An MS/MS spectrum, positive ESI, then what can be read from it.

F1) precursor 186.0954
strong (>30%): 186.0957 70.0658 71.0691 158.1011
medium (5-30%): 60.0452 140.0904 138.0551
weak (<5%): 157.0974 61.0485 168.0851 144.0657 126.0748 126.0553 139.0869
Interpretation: Composition C8H13N2O3+; not identified further. The selected precursor is its M+1 isotope peak. It comes off at 121 s.

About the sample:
Organism: Caenorhabditis elegans
Instrument: Q Exactive HF
Study design: Comparative metabolomics of C. elegans mutants lacking lysosome-related organelles (glo-1) or carboxylesterases (cest genes) against wild type, to find which modular ascarosides and glucosides depend on them. Worm body (endo) and spent medium (exo) extracts were analysed.
Sample metadata: genotype: glo-1 null mutant; material: spent medium (exo-metabolome); method: MS2 acquisition: top5
Study: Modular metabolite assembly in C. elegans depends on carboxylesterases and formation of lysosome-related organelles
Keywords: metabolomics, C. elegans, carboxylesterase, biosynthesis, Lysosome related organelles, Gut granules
